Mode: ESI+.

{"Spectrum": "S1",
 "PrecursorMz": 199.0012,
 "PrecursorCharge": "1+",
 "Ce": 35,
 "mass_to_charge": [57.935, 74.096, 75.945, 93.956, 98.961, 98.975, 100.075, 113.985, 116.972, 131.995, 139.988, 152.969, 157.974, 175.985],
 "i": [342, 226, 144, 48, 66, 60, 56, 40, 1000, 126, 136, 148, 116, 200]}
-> Likely inorganic or metal-containing ion. Observed at 703 s.

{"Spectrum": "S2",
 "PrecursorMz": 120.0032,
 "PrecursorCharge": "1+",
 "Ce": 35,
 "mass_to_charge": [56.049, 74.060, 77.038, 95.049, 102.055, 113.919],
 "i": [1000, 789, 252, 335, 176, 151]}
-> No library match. No confident formula. Observed at 703 s.

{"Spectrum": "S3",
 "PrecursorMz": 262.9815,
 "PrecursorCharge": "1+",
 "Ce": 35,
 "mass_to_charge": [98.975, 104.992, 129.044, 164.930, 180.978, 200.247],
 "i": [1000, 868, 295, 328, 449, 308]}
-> Likely inorganic or metal-containing ion. Observed at 703 s.

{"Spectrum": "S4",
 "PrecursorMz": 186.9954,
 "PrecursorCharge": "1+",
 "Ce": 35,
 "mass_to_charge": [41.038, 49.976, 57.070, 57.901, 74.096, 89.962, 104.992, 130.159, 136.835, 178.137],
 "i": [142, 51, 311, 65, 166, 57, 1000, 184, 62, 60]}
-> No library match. No confident formula. Observed at 703 s.

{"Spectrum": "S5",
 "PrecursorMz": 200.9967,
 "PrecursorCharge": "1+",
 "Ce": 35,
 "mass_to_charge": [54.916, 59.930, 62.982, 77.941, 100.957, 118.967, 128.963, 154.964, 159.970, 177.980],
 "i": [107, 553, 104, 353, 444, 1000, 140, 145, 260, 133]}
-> Likely inorganic or metal-containing ion. Observed at 703 s.

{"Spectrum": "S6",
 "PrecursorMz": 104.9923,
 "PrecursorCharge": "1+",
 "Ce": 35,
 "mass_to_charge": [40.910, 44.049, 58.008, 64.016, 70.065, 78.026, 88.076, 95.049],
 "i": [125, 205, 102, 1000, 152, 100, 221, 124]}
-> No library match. No confident formula. Observed at 704 s.

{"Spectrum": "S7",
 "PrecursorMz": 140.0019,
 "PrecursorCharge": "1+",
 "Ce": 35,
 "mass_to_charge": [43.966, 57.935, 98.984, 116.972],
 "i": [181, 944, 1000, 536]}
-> Likely inorganic or metal-containing ion. Observed at 704 s.

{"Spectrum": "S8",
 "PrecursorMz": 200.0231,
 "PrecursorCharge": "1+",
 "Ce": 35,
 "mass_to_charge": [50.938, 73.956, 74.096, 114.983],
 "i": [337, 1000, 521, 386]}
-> Likely inorganic or metal-containing ion. Observed at 705 s.

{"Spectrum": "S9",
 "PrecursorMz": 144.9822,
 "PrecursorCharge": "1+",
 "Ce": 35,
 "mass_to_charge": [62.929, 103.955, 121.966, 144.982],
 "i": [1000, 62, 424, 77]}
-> Likely inorganic or metal-containing ion. Observed at 705 s.

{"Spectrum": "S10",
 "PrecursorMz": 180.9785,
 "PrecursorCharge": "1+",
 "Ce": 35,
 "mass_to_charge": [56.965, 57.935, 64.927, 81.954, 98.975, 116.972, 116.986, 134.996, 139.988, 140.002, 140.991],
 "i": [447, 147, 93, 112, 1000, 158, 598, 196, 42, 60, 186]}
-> Likely inorganic or metal-containing ion. The spectrum may be mixed. Observed at 705 s.

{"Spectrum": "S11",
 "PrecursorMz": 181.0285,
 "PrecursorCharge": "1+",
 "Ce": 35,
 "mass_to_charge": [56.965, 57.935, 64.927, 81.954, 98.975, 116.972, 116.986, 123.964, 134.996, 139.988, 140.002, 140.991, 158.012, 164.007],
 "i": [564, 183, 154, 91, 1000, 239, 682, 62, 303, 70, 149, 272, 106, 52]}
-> Likely inorganic or metal-containing ion. Observed at 705 s.

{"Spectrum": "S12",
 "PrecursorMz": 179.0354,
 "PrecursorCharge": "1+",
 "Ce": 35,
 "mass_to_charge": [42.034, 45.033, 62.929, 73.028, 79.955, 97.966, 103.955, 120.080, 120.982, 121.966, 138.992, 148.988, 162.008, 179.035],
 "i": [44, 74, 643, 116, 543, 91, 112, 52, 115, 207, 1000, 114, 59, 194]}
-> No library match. No confident formula. Low-mass fragments fit 73.028 C3H5O2+, 45.033 C2H5O+. Observed at 706 s.

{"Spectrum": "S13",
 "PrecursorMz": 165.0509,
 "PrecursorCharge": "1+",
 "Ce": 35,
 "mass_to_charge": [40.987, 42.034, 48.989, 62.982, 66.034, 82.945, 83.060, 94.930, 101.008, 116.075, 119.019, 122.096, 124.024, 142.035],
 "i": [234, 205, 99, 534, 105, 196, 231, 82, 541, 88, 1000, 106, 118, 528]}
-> Probably not a sample metabolite as such: magnesium adduct ion, MgC6H9N2O2+. The spectrum may be mixed. Observed at 706 s.

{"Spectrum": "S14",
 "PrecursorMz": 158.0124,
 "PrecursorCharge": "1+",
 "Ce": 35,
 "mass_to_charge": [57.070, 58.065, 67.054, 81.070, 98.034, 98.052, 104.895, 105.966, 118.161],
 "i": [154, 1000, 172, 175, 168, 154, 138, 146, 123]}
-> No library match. No confident formula. Low-mass fragments fit 98.034 C3H4N3O+. The spectrum may be mixed. Observed at 706 s.

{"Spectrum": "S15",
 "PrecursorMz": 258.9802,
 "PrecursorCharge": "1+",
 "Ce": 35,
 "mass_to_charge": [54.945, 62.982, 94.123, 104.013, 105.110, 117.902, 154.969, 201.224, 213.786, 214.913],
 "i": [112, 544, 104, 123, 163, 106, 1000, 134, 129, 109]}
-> Likely inorganic or metal-containing ion. Observed at 706 s.

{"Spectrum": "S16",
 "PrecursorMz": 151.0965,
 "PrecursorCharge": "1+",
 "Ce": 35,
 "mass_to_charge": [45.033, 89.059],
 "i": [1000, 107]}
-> [M+H]+ of C6H14O4; best candidate, uncertain: Triethylene glycol, OCCOCCOCCO. Observed at 707 s.
Annotated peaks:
89.059: C4H9O2+
45.033: C2H5O+
Possible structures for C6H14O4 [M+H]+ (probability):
Triethylene glycol, OCCOCCOCCO: 0.54
not listed: 0.46

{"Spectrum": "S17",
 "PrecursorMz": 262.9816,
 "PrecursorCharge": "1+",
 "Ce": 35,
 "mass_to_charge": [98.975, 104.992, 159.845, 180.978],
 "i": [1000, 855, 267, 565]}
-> Likely inorganic or metal-containing ion. Observed at 707 s.

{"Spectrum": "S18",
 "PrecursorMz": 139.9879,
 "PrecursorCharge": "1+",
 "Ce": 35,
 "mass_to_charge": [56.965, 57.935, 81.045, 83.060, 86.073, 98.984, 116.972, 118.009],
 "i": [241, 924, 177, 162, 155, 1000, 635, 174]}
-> Likely inorganic or metal-containing ion. The spectrum may be mixed. Observed at 708 s.

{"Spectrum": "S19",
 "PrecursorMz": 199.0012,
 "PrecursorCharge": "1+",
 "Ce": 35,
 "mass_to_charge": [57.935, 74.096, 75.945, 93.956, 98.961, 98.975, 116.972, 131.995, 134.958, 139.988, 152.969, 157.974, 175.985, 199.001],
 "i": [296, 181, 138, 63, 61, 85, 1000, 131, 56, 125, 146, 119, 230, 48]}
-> Likely inorganic or metal-containing ion. Observed at 708 s.

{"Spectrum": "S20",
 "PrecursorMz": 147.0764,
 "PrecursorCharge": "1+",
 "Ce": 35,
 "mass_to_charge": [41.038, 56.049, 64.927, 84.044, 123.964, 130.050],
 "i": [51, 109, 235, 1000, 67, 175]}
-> [M+H]+ of C5H10N2O3, probably Glutamine, NC(=O)CCC(N)C(=O)O. Class: Carboxylic acids and derivatives. Observed at 708 s.
Annotated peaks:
130.050: C5H8NO3+
84.044: C4H6NO+
56.049: C3H6N+
41.038: C3H5+
Possible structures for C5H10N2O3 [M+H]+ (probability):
Glutamine, NC(=O)CCC(N)C(=O)O: 0.90
not listed: 0.10

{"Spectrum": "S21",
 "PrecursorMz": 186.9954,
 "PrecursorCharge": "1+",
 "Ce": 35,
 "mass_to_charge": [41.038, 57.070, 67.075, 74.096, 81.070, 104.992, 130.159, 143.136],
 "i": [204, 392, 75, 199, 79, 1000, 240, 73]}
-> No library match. No confident formula. Observed at 708 s.

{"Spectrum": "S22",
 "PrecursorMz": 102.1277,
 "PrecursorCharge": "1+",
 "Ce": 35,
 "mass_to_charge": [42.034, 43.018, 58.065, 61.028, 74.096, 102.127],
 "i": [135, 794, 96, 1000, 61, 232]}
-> Ion formula C6H16N+; adduct and structure open. Much of the strong signal is not assigned to this ion. Observed at 708 s.

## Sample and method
Species: Homo sapiens
MS platform: Thermo Orbitrap Fusion Lumos Tribrid
Study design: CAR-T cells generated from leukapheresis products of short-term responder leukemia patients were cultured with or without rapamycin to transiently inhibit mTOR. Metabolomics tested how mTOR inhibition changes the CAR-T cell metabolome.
Run details: health: leukemia, short-term responder to CD19 CAR T therapy; treatment: rapamycin (mTOR inhibitor); method: HILIC positive mode; material: CAR-T cells
Title: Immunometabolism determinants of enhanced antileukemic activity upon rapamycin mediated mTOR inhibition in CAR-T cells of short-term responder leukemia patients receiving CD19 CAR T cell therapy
